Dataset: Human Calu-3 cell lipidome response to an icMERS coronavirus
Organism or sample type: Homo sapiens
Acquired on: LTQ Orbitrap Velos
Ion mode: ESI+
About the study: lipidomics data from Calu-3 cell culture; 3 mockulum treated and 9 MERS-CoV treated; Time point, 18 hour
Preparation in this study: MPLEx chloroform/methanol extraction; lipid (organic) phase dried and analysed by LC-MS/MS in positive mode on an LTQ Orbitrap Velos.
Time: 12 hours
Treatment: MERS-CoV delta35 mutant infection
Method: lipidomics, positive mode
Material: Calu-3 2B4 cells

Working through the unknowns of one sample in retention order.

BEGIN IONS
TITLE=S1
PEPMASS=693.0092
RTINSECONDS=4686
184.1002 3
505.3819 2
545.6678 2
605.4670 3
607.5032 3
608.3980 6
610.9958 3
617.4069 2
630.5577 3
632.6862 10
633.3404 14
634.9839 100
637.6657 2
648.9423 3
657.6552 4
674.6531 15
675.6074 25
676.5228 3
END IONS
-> Reads as inorganic or metal-containing ion. A better scan would help confirm this.

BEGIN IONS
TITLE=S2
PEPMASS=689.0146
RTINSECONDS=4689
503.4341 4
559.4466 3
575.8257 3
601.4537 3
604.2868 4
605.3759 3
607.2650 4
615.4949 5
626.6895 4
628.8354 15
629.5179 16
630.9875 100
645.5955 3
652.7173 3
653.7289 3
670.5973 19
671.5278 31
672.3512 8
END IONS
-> Reads as inorganic or metal-containing ion. A better scan would help confirm this.

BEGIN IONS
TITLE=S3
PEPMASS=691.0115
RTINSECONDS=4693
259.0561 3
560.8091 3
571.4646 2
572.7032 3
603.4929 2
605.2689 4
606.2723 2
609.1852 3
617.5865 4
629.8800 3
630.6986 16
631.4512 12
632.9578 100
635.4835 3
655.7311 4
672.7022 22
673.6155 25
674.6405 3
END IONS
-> Reads as inorganic or metal-containing ion. A better scan would help confirm this.

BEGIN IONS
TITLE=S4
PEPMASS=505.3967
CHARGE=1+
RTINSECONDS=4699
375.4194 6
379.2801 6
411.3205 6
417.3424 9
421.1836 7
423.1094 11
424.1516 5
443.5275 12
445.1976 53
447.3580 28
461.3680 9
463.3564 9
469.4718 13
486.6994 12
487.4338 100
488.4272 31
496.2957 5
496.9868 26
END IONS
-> Tentative composition C30H53N2O4+. A better scan would help confirm this.

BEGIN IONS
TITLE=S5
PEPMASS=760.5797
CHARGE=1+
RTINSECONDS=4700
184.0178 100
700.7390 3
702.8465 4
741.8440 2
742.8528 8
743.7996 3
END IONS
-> Tentative composition C42H83NO8P+. A better scan would help confirm this. Some main peaks are unassigned, so the spectrum may be mixed.

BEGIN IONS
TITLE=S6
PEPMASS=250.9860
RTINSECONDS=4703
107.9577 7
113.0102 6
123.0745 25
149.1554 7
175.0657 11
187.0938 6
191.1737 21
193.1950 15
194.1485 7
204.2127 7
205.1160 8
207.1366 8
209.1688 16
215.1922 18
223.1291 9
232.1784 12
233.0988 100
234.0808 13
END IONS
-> Reads as inorganic or metal-containing ion. A better scan would help confirm this.

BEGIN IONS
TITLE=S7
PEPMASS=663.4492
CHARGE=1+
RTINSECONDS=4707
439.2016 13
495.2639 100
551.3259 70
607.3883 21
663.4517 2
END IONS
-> Fragment formulas: 607.3883 C38H56O4P+, 551.3259 C34H48O4P+, 495.2639 C30H40O4P+. [M+H]+ of C42H63O4P; best candidate, uncertain: Tris(2,4-di-tert-butylphenyl)phosphate, CC(C)(C)c1ccc(OP(=O)(Oc2ccc(C(C)(C)C)cc2C(C)(C)C)Oc2ccc(C(C)(C)C)cc2C(C)(C)C)c(C(C)(C)C)c1.
Chance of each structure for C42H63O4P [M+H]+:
  Tris(2,4-di-tert-butylphenyl)phosphate, CC(C)(C)c1ccc(OP(=O)(Oc2ccc(C(C)(C)C)cc2C(C)(C)C)Oc2ccc(C(C)(C)C)cc2C(C)(C)C)c(C(C)(C)C)c1, p=0.54
  tris(3,5-ditert-butylphenyl) phosphate, CC(C)(C)c1cc(OP(=O)(Oc2cc(C(C)(C)C)cc(C(C)(C)C)c2)Oc2cc(C(C)(C)C)cc(C(C)(C)C)c2)cc(C(C)(C)C)c1, p=0.04
  other, p=0.42

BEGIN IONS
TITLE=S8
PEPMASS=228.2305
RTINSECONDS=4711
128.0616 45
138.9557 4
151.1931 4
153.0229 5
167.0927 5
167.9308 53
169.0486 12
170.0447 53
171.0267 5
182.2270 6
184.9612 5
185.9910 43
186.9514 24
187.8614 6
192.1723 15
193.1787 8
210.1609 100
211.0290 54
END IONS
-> Tentative composition C14H30NO+. Some main peaks are unassigned, so the spectrum may be mixed.

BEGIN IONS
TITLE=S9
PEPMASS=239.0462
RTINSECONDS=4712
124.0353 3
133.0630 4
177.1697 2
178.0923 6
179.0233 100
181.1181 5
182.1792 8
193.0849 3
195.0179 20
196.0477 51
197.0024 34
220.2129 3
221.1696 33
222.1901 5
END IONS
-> Reads as inorganic or metal-containing ion. A better scan would help confirm this.

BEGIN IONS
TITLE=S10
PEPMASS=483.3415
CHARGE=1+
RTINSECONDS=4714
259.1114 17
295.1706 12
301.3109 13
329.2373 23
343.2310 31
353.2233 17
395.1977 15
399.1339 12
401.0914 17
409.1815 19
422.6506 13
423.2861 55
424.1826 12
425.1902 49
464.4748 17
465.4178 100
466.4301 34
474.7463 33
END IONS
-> Tentative composition C29H48NaO4+. This ion alone may not settle the call.

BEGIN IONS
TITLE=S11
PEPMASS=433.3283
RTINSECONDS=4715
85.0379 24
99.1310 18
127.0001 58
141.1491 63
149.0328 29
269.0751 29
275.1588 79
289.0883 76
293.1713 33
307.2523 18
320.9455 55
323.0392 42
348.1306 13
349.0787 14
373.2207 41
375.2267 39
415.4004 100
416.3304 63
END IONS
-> Tentative composition C27H45O4+. Some main peaks are unassigned, so the spectrum may be mixed.

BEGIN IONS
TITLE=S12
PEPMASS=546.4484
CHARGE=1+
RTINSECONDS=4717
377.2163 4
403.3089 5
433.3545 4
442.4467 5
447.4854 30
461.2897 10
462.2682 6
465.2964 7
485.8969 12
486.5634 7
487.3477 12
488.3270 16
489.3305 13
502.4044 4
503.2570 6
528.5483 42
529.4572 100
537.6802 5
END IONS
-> Tentative composition C34H60NO4+. A better scan would help confirm this. Some main peaks are unassigned, so the spectrum may be mixed.

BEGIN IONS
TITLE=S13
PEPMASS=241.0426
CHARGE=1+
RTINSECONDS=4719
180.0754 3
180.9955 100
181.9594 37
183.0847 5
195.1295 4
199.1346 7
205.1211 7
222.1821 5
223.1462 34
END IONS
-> Reads as inorganic or metal-containing ion. A better scan would help confirm this.

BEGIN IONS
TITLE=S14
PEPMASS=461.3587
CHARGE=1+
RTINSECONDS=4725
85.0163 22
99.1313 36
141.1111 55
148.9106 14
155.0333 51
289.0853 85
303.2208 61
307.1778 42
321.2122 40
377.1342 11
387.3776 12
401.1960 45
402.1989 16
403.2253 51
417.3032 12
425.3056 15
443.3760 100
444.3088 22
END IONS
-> Tentative composition C29H49O4+. A better scan would help confirm this. Some main peaks are unassigned, so the spectrum may be mixed.

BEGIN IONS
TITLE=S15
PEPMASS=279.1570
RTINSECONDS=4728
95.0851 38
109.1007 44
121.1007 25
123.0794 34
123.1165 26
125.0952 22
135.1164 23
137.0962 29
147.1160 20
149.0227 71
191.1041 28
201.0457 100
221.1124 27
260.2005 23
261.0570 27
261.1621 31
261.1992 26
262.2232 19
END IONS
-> Fragments: 149.0227 C8H5O3+, 109.1007 C8H13+. Ion formula C16H23O4+; adduct and structure open.
